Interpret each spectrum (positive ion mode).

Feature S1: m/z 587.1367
[118.069,12],
[174.985,10],
[233.046,11] = C12H9O5+,
[243.054,11],
[279.937,7],
[283.065,6],
[311.081,8],
[319.026,9],
[335.062,8] = C12H15O11+,
[347.004,9],
[358.033,8],
[365.077,6] = C24H13O4+,
[375.038,6],
[413.037,7] = C16H13O13+,
[422.908,7],
[434.118,7],
[455.095,15],
[456.103,9],
[467.092,8],
[478.066,8],
[489.068,8] = C22H17O13+,
[516.106,8],
[517.601,8],
[566.163,6],
[584.132,16],
[584.616,22],
[585.255,9],
[587.136,100] = C26H28NaO14+ (precursor)
Which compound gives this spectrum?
Ion formula probably C26H28NaO14+. (p = 0.57). Observed at 136 s.

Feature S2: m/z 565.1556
[283.062,9] = C16H11O5+,
[284.066,7],
[285.069,2],
[296.066,2],
[297.076,3] = C17H13O5+,
[298.055,2],
[304.023,2],
[309.077,2],
[312.067,2],
[313.071,36] = C17H13O6+,
[313.119,2],
[314.077,6],
[314.117,2],
[325.077,1],
[337.066,4],
[338.077,2],
[343.078,2],
[351.089,2],
[379.084,5] = C14H19O12+,
[397.093,6],
[398.091,4],
[415.102,15] = C21H19O9+,
[416.104,4],
[433.112,46] = C21H21O10+,
[434.107,5],
[445.117,2],
[484.998,2],
[565.156,100] = C26H29O14+ (precursor)
What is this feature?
[M+H]+ of C26H28O14; a weak lead is O=c1cc(-c2ccc(O)cc2)oc2c(C3OC(CO)C(O)C(O)C3OC3OC(CO)C(O)C3O)c(O)cc(O)c12 or something close to it. (p = 0.52). Observed at 137 s.
Structure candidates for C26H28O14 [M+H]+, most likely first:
  Isovitexin 2''-O-arabinoside, O=c1cc(-c2ccc(O)cc2)oc2cc(O)c(C3OC(CO)C(O)C(O)C3OC3OCC(O)C(O)C3O)c(O)c12: 0.10
  O=c1cc(-c2ccc(O)cc2)oc2c(C3OC(CO)C(O)C(O)C3OC3OCC(O)C(O)C3O)c(O)cc(O)c12: 0.06
  O=c1cc(-c2ccc(O)cc2)oc2c(C3OC(CO)C(O)C(O)C3OC3OC(CO)C(O)C3O)c(O)cc(O)c12: 0.04
  none of these: 0.80

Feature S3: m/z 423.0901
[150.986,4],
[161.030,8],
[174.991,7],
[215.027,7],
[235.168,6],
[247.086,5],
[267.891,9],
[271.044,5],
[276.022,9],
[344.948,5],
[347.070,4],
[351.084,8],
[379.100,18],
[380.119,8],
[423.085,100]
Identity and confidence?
Ion formula probably C17H20NaO11+. A better scan would help confirm this. Observed at 148 s.

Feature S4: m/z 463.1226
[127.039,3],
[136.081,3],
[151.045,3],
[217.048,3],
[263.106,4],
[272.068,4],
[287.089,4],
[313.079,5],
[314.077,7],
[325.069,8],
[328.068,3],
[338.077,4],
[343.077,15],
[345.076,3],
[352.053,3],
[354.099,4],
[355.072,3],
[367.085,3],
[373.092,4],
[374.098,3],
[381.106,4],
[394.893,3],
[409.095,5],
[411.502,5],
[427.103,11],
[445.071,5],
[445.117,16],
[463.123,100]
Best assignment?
Ion formula C22H23O11+; adduct and structure open. Observed at 149 s.

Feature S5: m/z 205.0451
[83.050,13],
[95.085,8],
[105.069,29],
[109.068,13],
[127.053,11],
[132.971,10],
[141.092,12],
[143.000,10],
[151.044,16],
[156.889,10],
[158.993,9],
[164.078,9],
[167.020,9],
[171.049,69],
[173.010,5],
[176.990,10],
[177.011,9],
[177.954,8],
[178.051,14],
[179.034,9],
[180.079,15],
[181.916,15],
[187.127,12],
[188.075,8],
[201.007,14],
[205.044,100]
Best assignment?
No formula scored well. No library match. Observed at 156 s.

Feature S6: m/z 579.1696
[129.052,4],
[147.068,2],
[269.045,2],
[271.061,100] = C15H11O5+,
[272.064,16],
[395.325,2],
[433.044,3],
[433.110,47] = C21H21O10+,
[434.118,8],
[483.948,2],
[579.172,28] = C27H31O14+ (precursor)
Which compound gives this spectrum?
[M+H]+ of C27H30O14; a weak lead is Isorhoifolin, CC1OC(OCC2OC(Oc3cc(O)c4c(=O)cc(-c5ccc(O)cc5)oc4c3)C(O)C(O)C2O)C(O)C(O)C1O or something close to it. (p = 0.67). Observed at 159 s.
Structure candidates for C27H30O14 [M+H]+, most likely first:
  Isorhoifolin, CC1OC(OCC2OC(Oc3cc(O)c4c(=O)cc(-c5ccc(O)cc5)oc4c3)C(O)C(O)C2O)C(O)C(O)C1O: 0.67
  none of these: 0.33

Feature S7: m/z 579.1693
[163.027,5],
[168.138,7],
[177.061,6],
[271.060,100] = C15H11O5+,
[289.945,6],
[303.719,10],
[331.143,4],
[355.176,5],
[391.249,4],
[415.101,3],
[433.106,39],
[434.110,18],
[487.902,4],
[514.868,4],
[530.988,8],
[538.869,5],
[549.554,6],
[579.172,22] = C27H31O14+ (precursor)
What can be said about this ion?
Ion C27H31O14+, likely [M+H]+ of C27H30O14; structure open. A better scan would help confirm this. (p = 0.74). Observed at 160 s.

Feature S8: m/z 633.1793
[85.028,3] = C4H5O2+,
[153.019,12] = C7H5O4+,
[177.055,3] = C10H9O3+,
[179.034,2] = C9H7O4+,
[200.997,3],
[206.998,2] = C2H7O11+,
[219.015,5],
[303.087,32] = C16H15O6+,
[304.090,3],
[325.072,4],
[331.099,5],
[334.081,2],
[341.031,3],
[359.040,7],
[377.049,6],
[395.070,6] = C19H16NaO8+,
[396.065,2],
[401.051,3],
[465.144,3],
[476.114,31],
[477.140,3] = C23H25O11+,
[478.134,2],
[483.115,5] = C21H23O13+,
[503.093,3],
[630.167,9],
[630.675,13],
[631.169,9],
[633.180,100] = C28H34NaO15+ (precursor)
Which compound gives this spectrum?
Likely COc1cc(C2CC(=O)c3c(O)cc(OC4OC(CO)C(O)C(O)C4OC4OC(C)C(O)C(O)C4O)cc3O2)ccc1O or a close isomer (C28H34O15, [M+Na]+). (p = 0.79). Observed at 166 s.
Structure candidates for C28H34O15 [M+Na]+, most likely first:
  Hesperidin, COc1ccc(C2CC(=O)c3c(O)cc(OC4OC(COC5OC(C)C(O)C(O)C5O)C(O)C(O)C4O)cc3O2)cc1O: 0.30
  Neohesperidin, COc1ccc(C2CC(=O)c3c(O)cc(OC4OC(CO)C(O)C(O)C4OC4OC(C)C(O)C(O)C4O)cc3O2)cc1O: 0.09
  Clematin, COc1cc(C2CC(=O)c3c(O)cc(OC4OC(COC5OC(C)C(O)C(O)C5O)C(O)C(O)C4O)cc3O2)ccc1O: 0.07
  COc1cc(C2CC(=O)c3c(O)cc(OC4OC(CO)C(O)C(O)C4OC4OC(C)C(O)C(O)C4O)cc3O2)ccc1O: 0.05
  COc1ccc(C=CC(=O)c2c(O)cc(OC3OC(CO)C(O)C(O)C3OC3OC(C)C(O)C(O)C3O)cc2O)cc1O: 0.04
  none of these: 0.45

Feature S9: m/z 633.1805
[147.062,3],
[153.023,8],
[175.000,2] = C7H4NaO4+,
[183.003,2],
[247.054,3],
[261.050,2] = C15H10NaO3+,
[303.088,9] = C16H15O6+,
[304.078,3],
[305.099,3],
[325.072,3],
[331.065,4],
[331.104,8] = C14H19O9+,
[359.048,3] = C10H15O14+,
[377.071,2],
[395.065,5],
[402.040,2],
[464.142,2],
[466.975,2],
[476.117,10],
[483.071,2],
[483.117,6],
[521.088,3],
[617.135,2],
[630.172,12],
[630.668,12],
[631.138,2],
[631.185,4],
[633.177,100] = C28H34NaO15+ (precursor)
Annotation?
Ion formula probably C28H34NaO15+. (p = 0.69). Observed at 167 s.
Structure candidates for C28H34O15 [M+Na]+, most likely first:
  Hesperidin, COc1ccc(C2CC(=O)c3c(O)cc(OC4OC(COC5OC(C)C(O)C(O)C5O)C(O)C(O)C4O)cc3O2)cc1O: 0.07
  COc1cc(O)cc(C2CC(=O)c3c(O)cc(OC4OC(CO)C(O)C(O)C4OC4OC(C)C(O)C(O)C4O)cc3O2)c1: 0.03
  none of these: 0.90

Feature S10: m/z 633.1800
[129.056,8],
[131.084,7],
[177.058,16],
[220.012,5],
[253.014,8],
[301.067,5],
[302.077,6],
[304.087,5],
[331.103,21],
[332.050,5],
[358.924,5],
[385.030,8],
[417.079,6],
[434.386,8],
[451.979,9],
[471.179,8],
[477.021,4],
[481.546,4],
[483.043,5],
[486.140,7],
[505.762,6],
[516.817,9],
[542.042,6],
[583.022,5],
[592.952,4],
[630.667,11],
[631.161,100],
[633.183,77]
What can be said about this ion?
Ion formula probably C28H34NaO15+. Observed at 168 s.

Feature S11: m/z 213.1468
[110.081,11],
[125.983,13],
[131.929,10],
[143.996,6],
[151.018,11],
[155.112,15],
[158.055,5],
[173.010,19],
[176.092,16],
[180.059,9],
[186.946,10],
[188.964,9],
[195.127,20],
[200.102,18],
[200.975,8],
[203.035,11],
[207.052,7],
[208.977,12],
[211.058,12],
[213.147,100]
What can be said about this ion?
Ion formula C10H22NaO3+; adduct and structure open. Another ion of the same compound would help confirm this. Some main peaks are unassigned, so the spectrum may be mixed. Observed at 230 s.

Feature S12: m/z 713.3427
[120.079,4] = C8H10N+,
[141.103,6] = C7H13N2O+,
[144.083,3],
[159.060,3],
[159.093,15],
[170.044,2],
[177.060,3],
[189.088,2],
[195.104,3],
[205.097,3] = C11H13N2O2+,
[212.132,3],
[231.958,3],
[234.123,3] = C12H16N3O2+,
[256.149,8],
[262.119,5] = C13H16N3O3+,
[275.168,3],
[305.167,4],
[381.193,5],
[398.198,3],
[517.253,3],
[528.262,4],
[585.273,6],
[588.297,4],
[653.273,3] = C35H37N6O7+,
[685.347,20] = C36H45N8O6+,
[686.342,6],
[709.405,3],
[713.339,100] = C37H45N8O7+ (precursor)
Annotation?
Ion C37H45N8O7+, likely [M+H]+ of C37H44N8O7; structure open. Likely class: Carboxylic acids and derivatives. A better scan would help confirm this. (p = 0.92). Observed at 234 s.
Structure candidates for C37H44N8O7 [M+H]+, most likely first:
  CC1NC(=O)CNC(=O)CNC(=O)C(Cc2ccccc2)NC(=O)C(Cc2c[nH]c3ccccc23)NC(=O)C2CCCN2C(=O)C2CCCN2C1=O (in silico): 0.19
  none of these: 0.81

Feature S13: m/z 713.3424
[142.065,5] = C10H8N+,
[159.087,7] = C5H11N4O2+,
[171.086,4] = C6H11N4O2+,
[195.111,6],
[211.123,5],
[212.139,4] = C10H18N3O2+,
[223.120,6] = C15H15N2+,
[245.125,4],
[254.122,4],
[256.118,6],
[256.143,7] = C15H18N3O+,
[306.168,8],
[330.934,4],
[337.213,4],
[338.212,4],
[343.137,4],
[381.188,6],
[458.941,5],
[479.868,5],
[525.597,5],
[527.265,4],
[528.270,8],
[584.603,5],
[599.043,4],
[685.345,13] = C36H45N8O6+,
[686.283,4],
[686.338,5],
[713.338,100] = C37H45N8O7+ (precursor)
Identity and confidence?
Ion C37H45N8O7+, likely [M+H]+ of C37H44N8O7; structure open. A better scan would help confirm this. (p = 0.93). Observed at 235 s.
Structure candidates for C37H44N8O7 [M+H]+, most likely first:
  CC1NC(=O)CNC(=O)CNC(=O)C(Cc2ccccc2)NC(=O)C(Cc2c[nH]c3ccccc23)NC(=O)C2CCCN2C(=O)C2CCCN2C1=O (in silico): 0.19
  none of these: 0.81

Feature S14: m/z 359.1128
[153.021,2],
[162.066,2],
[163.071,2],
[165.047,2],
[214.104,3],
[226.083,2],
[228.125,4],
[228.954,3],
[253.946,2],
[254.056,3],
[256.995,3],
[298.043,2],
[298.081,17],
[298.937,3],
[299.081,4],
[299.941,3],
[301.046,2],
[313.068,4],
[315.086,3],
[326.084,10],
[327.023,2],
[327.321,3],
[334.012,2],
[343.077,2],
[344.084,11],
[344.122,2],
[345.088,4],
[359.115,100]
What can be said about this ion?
Ion C19H19O7+, likely [M+H]+ of C19H18O7; structure open. Observed at 241 s.

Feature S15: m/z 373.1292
[133.082,1],
[181.017,2],
[239.030,1],
[245.092,1],
[256.027,1],
[259.851,1],
[272.057,2],
[282.794,1],
[285.078,1],
[297.036,1],
[301.098,2],
[313.030,1],
[313.063,1],
[315.085,3] = C17H15O6+,
[327.047,3],
[328.072,1],
[328.921,1],
[330.107,1],
[330.954,2],
[343.082,22] = C18H15O7+,
[344.081,4],
[356.073,2],
[357.101,1],
[358.105,4],
[359.101,1],
[367.959,1],
[370.991,1],
[373.129,100] = C20H21O7+ (precursor)
What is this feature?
Ion C20H21O7+, likely [M+H]+ of C20H20O7; structure open. (p = 0.82). Observed at 270 s.

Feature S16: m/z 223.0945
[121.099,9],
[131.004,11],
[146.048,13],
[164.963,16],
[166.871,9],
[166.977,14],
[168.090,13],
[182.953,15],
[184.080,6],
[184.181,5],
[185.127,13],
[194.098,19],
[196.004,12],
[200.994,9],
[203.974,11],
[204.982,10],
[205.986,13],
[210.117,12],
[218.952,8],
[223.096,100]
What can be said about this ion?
Ion formula C10H16NaO4+; adduct and structure open. Another ion of the same compound would help confirm this. Some main peaks are unassigned, so the spectrum may be mixed. Observed at 272 s.

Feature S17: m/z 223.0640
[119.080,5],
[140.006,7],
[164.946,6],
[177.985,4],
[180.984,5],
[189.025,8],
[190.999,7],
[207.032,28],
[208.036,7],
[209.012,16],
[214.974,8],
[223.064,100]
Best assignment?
Likely siloxane background ion. A better scan would help confirm this. (p = 0.93). Observed at 286 s.

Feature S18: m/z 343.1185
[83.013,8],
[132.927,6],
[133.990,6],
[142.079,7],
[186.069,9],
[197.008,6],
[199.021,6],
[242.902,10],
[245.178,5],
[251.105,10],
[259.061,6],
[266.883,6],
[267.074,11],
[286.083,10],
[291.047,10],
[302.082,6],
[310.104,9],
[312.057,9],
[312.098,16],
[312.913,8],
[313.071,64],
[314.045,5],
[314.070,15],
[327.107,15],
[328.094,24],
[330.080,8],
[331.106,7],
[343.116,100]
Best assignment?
Ion formula probably C19H19O6+. Observed at 293 s.

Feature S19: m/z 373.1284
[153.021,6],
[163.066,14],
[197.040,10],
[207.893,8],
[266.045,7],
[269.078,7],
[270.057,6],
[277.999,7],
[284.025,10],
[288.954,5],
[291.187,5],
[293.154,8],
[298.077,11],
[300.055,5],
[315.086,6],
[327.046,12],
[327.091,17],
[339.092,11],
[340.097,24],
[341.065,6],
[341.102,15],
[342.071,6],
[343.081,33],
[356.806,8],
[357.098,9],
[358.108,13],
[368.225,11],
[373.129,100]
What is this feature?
Ion C20H21O7+, likely [M+H]+ of C20H20O7; structure open. Observed at 294 s.

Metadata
Species: Citrus sinensis
Instrument: maXis 4G
Sample: extract: ethanol (100%); material: leaf
Title: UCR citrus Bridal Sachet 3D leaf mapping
Keywords: citrus, orange, HLB, greening, leaf
